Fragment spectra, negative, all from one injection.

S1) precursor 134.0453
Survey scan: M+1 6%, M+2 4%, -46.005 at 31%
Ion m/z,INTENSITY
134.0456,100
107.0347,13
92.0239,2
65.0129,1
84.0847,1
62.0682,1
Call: Candidate ion formulas, none certain: C4H8NO4- 0.36. Neutral losses: HCN to 107.0347. Fragments with one fitting formula: 107.0347 C3H7O4-. Retention time: 6.7 min. Collision energy 35.

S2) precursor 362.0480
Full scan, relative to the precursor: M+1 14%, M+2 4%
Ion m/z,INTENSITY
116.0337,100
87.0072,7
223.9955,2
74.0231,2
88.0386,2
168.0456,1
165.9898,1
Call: Unassigned. Retention time: 6.7 min. Collision energy 35.

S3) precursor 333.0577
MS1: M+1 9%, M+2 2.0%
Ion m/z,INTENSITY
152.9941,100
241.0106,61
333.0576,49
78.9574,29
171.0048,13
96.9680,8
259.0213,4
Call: Tentative composition C9H18O11P-. This ion alone may not settle the call. Some main peaks are unassigned, so the spectrum may be mixed. Retention time: 8.2 min. Collision energy 35.

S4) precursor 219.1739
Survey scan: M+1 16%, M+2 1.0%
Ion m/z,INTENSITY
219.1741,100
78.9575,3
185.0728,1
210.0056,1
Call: Tentative composition C15H23O-. Retention time: 11.8 min. Collision energy 35.

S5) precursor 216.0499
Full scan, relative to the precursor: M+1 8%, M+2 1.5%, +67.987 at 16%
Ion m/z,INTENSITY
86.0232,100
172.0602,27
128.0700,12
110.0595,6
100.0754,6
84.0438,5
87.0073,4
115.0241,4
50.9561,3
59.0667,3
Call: C8H10NO6-; most likely C8H11NO6 as [M-H]-. No structure assigned. Retention time: 12.7 min. Collision energy 35.

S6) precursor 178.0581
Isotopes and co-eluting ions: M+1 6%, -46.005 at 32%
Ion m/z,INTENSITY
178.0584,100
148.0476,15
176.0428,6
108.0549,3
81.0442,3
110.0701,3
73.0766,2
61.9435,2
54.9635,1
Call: Neutral losses: CH2O to 148.0476. Retention time: 13.5 min. Collision energy 35.

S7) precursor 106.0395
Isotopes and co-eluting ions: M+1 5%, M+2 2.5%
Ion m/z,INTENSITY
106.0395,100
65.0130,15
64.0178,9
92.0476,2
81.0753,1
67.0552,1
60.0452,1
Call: Fragments with one fitting formula: 67.0552 C5H7-, 60.0452 C2H6NO-. Retention time: 14.3 min. Collision energy 35.

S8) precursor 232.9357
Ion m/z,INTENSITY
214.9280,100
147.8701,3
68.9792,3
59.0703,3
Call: Reads as inorganic or metal-containing ion. The spectrum may be mixed. Retention time: 18.0 min. Collision energy 35.

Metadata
Organism or sample type: Mus musculus
Acquired on: Thermo Q Exactive Orbitrap
Material: placenta
Genotype: wild type
Method: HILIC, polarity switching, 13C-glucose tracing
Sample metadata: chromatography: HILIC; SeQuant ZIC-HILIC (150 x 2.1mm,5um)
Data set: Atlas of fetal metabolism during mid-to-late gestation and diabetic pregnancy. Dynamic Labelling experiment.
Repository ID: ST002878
